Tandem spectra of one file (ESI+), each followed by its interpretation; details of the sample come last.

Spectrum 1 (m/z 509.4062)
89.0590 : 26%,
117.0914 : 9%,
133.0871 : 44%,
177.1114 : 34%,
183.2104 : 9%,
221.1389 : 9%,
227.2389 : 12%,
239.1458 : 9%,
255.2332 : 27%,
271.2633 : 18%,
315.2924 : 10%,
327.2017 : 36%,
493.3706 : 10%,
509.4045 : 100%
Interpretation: Ion C27H57O8+, likely [M+H]+ of C27H56O8; structure open. Likely class: Organooxygen compounds. Confidence 0.91. Retention 7.2 min.
Fragment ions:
- 117.0914 C6H13O2+
- 183.2104 C13H27+
- 255.2332 C16H31O2+
- 271.2633 C17H35O2+
- 327.2017 C14H31O8+
- 493.3706 C26H53O8+ (CH4 lost)
- 509.4045 C27H57O8+ (precursor)
Ranked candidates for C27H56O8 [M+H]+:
- CCCCCCCCCCCCCOCCOCCOCCOCCOCCOCCOCCO, p=20%
- CC(C)CCCCCCCCCCOCCOCCOCCOCCOCCOCCOCCO, p=5%
- something else, p=75%

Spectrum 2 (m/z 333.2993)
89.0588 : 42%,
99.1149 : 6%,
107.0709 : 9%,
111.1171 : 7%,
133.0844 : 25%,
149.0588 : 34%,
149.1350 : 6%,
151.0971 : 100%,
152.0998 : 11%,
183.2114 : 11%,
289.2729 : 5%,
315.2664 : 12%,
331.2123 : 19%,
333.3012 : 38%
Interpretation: Tentatively 2-[2-(2-tridecoxyethoxy)ethoxy]ethanol, CCCCCCCCCCCCCOCCOCCOCCO or a related isomer (C19H40O4, [M+H]+). Likely class: Organooxygen compounds. Confidence 0.51. Retention 7.3 min.
Fragment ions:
- 107.0709 C4H11O3+
- 111.1171 C8H15+
- 151.0971 C6H15O4+
- 183.2114 C13H27+
- 289.2729 C17H37O3+ (C2H4O lost)
- 333.3012 C19H41O4+ (precursor)
Ranked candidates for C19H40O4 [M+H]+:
- 2-[2-(2-tridecoxyethoxy)ethoxy]ethanol, CCCCCCCCCCCCCOCCOCCOCCO, p=41%
- something else, p=59%

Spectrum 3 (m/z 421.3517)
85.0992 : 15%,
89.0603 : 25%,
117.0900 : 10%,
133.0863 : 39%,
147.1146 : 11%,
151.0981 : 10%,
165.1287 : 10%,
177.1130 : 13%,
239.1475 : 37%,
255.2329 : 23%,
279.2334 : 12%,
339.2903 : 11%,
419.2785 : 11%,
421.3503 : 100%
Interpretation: Ion C23H49O6+, likely [M+H]+ of C23H48O6; structure open. Retention 7.3 min.

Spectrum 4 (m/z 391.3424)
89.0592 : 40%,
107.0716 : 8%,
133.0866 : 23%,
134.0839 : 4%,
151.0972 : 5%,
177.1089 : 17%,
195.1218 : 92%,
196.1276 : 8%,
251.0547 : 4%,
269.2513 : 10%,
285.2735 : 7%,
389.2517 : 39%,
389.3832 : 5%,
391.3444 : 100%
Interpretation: Ion C22H47O5+, likely [M+H]+ of C22H46O5; structure open. Likely class: Organooxygen compounds. Confidence 0.75. Retention 7.6 min.
Fragment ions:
- 151.0972 C6H15O4+
- 195.1218 C8H19O5+
- 391.3444 C22H47O5+ (precursor)
Ranked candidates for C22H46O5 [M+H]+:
- 2-[2-[2-(2-tetradecoxyethoxy)ethoxy]ethoxy]ethanol, CCCCCCCCCCCCCCOCCOCCOCCOCCO, p=38%
- 2-[2-[2-(2-tetradecan-6-yloxyethoxy)ethoxy]ethoxy]ethanol, CCCCCCCCC(CCCCC)OCCOCCOCCOCCO, p=6%
- 2-[2-[2-(2-tetradecan-7-yloxyethoxy)ethoxy]ethoxy]ethanol, CCCCCCCC(CCCCCC)OCCOCCOCCOCCO, p=3%
- something else, p=53%

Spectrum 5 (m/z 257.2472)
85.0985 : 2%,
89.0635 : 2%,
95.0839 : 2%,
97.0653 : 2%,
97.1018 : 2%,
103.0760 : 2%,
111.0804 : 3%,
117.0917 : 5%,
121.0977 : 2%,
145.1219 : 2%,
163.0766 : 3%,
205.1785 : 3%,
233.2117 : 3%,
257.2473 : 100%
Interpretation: Ion formula C16H33O2+; adduct and structure open. Retention 7.9 min.

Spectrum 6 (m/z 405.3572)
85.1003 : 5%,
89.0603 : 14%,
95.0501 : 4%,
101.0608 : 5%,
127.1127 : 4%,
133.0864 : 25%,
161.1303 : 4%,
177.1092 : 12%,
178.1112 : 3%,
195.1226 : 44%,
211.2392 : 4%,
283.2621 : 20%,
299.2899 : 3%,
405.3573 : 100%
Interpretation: Ion C23H49O5+, likely [M+H]+ of C23H48O5; structure open. Likely class: Organooxygen compounds. Confidence 0.77. Retention 8.0 min.
Fragment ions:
- 85.1003 C6H13+
- 95.0501 C6H7O+
- 101.0608 C5H9O2+
- 127.1127 C8H15O+
- 195.1226 C8H19O5+
- 405.3573 C23H49O5+ (precursor)
Ranked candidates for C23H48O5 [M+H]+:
- 2-[2-[2-(2-pentadecoxyethoxy)ethoxy]ethoxy]ethanol, CCCCCCCCCCCCCCCOCCOCCOCCOCCO, p=54%
- something else, p=46%

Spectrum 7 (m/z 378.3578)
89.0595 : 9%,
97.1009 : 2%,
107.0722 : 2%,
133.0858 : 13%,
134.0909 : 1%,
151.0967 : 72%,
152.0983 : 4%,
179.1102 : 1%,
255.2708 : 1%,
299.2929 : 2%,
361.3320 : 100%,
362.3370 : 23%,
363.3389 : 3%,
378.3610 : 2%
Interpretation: Tentatively 2-[2-(2-pentadecoxyethoxy)ethoxy]ethanol, CCCCCCCCCCCCCCCOCCOCCOCCO or a related isomer (C21H44O4, [M+NH4]+). Likely class: Organooxygen compounds. Confidence 0.62. Retention 8.0 min.
Fragment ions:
- 151.0967 C6H15O4+
- 361.3320 C21H45O4+ (NH3 lost)
- 378.3610 C21H48NO4+ (precursor)
Ranked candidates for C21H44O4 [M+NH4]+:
- 2-[2-(2-pentadecoxyethoxy)ethoxy]ethanol, CCCCCCCCCCCCCCCOCCOCCOCCO, p=62%
- something else, p=38%

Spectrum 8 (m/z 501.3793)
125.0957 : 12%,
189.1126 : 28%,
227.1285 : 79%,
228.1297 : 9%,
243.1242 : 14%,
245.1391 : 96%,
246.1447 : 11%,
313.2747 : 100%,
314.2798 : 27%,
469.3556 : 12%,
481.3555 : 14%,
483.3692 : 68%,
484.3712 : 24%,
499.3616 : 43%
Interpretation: Tentative composition C28H53O7+. Retention 8.0 min.
Fragment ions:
- 125.0957 C8H13O+
- 189.1126 C9H17O4+
- 227.1285 C12H19O4+
- 243.1242 C12H19O5+
- 245.1391 C12H21O5+
- 313.2747 C19H37O3+
- 483.3692 C28H51O6+ (H2O lost)

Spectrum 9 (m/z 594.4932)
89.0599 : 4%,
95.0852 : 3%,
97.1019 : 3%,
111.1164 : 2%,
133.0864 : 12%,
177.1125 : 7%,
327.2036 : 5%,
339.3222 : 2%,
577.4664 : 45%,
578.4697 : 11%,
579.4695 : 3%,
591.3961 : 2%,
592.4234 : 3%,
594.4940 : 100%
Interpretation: Tentatively CCCCCCCCC=CCCCCCCCCOCCOCCOCCOCCOCCOCCOCCO or a related isomer (C32H64O8, [M+NH4]+). Confidence 0.50. Retention 8.3 min.
Fragment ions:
- 95.0852 C7H11+
- 97.1019 C7H13+
- 111.1164 C8H15+
- 577.4664 C32H65O8+ (NH3 lost)
Ranked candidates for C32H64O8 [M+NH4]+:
- CCCCCCCCC=CCCCCCCCCOCCOCCOCCOCCOCCOCCOCCO, p=50%
- something else, p=50%

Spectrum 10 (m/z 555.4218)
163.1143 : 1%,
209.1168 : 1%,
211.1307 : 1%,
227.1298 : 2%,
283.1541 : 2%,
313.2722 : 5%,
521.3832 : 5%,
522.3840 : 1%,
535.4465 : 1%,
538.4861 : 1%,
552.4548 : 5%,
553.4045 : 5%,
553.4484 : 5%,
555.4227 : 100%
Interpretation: Tentative composition C30H60NaO7+. Another ion of the same compound would help confirm this. Retention 8.4 min.

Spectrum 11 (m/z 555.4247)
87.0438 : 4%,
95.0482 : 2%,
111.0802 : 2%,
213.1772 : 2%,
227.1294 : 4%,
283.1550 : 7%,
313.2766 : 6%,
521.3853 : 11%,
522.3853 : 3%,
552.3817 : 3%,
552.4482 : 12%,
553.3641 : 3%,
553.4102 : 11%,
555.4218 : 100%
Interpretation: By mass alone: 87.0438 C4H7O2+. Retention 8.4 min.

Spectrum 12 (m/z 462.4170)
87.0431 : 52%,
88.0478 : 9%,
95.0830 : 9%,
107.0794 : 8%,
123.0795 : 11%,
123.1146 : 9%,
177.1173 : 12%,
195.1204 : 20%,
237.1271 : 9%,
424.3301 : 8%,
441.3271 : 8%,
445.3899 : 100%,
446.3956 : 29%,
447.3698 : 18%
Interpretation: Tentatively 2-[2-[2-(2-octadec-9-enoxyethoxy)ethoxy]ethoxy]ethanol, CCCCCCCCC=CCCCCCCCCOCCOCCOCCOCCO or a related isomer (C26H52O5, [M+NH4]+). Likely class: Organooxygen compounds. A better scan would help confirm this. Confidence 0.58. Retention 8.5 min.
Fragment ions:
- 87.0431 C4H7O2+
- 123.0795 C8H11O+
- 445.3899 C26H53O5+ (NH3 lost)
Ranked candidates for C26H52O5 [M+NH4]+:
- 2-[2-[2-(2-octadec-9-enoxyethoxy)ethoxy]ethoxy]ethanol, CCCCCCCCC=CCCCCCCCCOCCOCCOCCOCCO, p=58%
- something else, p=42%

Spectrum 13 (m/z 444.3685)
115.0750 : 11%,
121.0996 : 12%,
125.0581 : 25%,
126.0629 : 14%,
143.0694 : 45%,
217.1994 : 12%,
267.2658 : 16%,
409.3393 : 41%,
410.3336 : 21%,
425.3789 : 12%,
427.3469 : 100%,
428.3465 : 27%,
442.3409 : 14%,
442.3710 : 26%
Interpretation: Ion formula C25H50NO5+; adduct and structure open. A better scan would help confirm this. Retention 8.6 min.

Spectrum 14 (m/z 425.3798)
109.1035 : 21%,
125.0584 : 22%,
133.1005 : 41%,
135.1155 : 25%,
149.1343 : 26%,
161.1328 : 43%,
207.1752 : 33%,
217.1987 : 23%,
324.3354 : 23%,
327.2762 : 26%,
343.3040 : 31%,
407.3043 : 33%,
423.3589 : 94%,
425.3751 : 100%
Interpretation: Tentative composition C30H49O+. A better scan would help confirm this. Much of the strong signal is not assigned to this ion. Retention 8.7 min.

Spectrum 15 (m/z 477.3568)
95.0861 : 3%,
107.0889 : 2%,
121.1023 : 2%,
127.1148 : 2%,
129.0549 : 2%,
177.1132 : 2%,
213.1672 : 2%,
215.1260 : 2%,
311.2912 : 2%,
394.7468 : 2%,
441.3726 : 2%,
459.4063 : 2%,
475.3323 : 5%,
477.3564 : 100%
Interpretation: By mass alone: 121.1023 C9H13+, 95.0861 C7H11+. Retention 8.7 min.

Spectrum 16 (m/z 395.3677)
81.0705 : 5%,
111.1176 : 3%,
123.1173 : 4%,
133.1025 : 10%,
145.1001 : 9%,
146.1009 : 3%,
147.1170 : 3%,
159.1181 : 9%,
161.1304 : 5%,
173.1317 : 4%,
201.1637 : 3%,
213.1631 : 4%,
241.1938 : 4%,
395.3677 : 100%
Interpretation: Tentative composition C29H47+. Retention 8.7 min.

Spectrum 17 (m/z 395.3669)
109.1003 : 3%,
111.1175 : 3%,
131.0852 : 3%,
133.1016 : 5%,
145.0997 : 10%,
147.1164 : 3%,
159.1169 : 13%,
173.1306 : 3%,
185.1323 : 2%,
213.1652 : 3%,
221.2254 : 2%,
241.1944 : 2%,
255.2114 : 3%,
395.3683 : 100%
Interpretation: Tentative composition C29H47+. Likely class: Steroids and steroid derivatives. Confidence 0.88. Retention 8.7 min.
Fragment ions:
- 109.1003 C8H13+
- 111.1175 C8H15+
- 131.0852 C10H11+
- 133.1016 C10H13+
- 147.1164 C11H15+
- 159.1169 C12H15+
- 185.1323 C14H17+
- 213.1652 C16H21+
- 221.2254 C16H29+
- 241.1944 C18H25+
- 255.2114 C19H27+
- 395.3683 C29H47+ (precursor)
Ranked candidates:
- Ikshusterol, CCC(CCC(C)C1CCC2C3C(O)C=C4CC(O)CCC4(C)C3CCC12C)C(C)C as [M+H-2H2O]+, p=19%
- Stigmast-4-ene-3,6-diol, CCC(CCC(C)C1CCC2C3CC(O)C4=CC(O)CCC4(C)C3CCC12C)C(C)C as [M+H-2H2O]+, p=4%
- CCC(CCC(C)C1CCC2C3C=CC4=CC=CCC4(C)C3CCC12C)C(C)C as [M+H]+, p=4%
- something else, p=73%

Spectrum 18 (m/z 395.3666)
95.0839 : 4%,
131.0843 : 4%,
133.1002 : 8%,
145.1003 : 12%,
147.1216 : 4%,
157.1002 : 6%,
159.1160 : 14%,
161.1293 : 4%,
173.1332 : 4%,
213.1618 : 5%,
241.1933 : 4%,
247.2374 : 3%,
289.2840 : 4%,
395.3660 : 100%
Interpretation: Tentative composition C29H47+. Likely class: Steroids and steroid derivatives. Confidence 0.88. Retention 8.8 min.
Fragment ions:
- 131.0843 C10H11+
- 133.1002 C10H13+
- 145.1003 C11H13+
- 157.1002 C12H13+
- 159.1160 C12H15+
- 173.1332 C13H17+
- 241.1933 C18H25+
- 395.3660 C29H47+ (precursor)
Ranked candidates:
- Ikshusterol, CCC(CCC(C)C1CCC2C3C(O)C=C4CC(O)CCC4(C)C3CCC12C)C(C)C as [M+H-2H2O]+, p=19%
- Stigmast-4-ene-3,6-diol, CCC(CCC(C)C1CCC2C3CC(O)C4=CC(O)CCC4(C)C3CCC12C)C(C)C as [M+H-2H2O]+, p=4%
- CCC(CCC(C)C1CCC2C3C=CC4=CC=CCC4(C)C3CCC12C)C(C)C as [M+H]+, p=4%
- something else, p=73%

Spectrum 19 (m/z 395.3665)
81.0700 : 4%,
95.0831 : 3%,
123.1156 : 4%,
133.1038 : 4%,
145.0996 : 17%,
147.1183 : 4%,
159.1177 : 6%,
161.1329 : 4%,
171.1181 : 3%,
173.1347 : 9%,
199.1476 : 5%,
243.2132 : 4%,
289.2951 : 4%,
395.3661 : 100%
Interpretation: Tentative composition C29H47+. Retention 8.8 min.

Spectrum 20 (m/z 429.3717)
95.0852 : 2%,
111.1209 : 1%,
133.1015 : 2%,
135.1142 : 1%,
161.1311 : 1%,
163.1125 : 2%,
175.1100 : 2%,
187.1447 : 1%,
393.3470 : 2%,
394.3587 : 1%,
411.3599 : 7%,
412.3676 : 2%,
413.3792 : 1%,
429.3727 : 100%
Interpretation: Ion C29H49O2+, likely [M+H]+ of C29H48O2; structure open. Retention 9.0 min.

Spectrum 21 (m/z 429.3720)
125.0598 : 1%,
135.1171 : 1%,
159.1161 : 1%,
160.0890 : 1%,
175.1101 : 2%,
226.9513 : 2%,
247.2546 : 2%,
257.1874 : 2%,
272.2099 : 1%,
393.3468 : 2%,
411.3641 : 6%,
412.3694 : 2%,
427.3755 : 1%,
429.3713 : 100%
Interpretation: Ion formula C29H49O2+; adduct and structure open. Retention 9.0 min.

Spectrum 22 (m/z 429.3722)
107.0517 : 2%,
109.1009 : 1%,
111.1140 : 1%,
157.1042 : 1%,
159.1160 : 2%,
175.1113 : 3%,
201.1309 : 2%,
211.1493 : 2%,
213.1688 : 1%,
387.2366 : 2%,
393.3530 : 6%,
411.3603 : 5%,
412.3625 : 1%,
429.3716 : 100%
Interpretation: Ion formula C29H49O2+; adduct and structure open. Retention 9.0 min.

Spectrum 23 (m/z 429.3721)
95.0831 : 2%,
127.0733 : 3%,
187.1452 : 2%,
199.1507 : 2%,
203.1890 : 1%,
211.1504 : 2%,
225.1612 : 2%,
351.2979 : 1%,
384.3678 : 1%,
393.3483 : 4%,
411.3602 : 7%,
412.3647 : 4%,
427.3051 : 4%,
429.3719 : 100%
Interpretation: Ion formula C29H49O2+; adduct and structure open. Retention 9.0 min.

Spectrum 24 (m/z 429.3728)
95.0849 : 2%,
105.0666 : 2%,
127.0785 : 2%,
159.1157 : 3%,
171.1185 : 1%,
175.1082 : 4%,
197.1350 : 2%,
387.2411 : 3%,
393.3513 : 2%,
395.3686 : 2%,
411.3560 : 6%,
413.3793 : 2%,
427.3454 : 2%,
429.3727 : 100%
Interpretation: Tentative composition C29H49O2+. Retention 9.1 min.

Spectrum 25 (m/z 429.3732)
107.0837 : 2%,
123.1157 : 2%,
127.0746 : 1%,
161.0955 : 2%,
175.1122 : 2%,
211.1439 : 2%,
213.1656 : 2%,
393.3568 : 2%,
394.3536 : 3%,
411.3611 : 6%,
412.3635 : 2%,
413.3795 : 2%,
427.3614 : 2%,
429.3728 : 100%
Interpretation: Ion formula C29H49O2+; adduct and structure open. Retention 9.1 min.

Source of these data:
Organism listed for the study: Homo sapiens
MS platform: maXis
Preparation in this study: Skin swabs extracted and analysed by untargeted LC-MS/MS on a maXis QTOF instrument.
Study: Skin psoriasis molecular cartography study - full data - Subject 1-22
Tags: Skin, Psoriasis
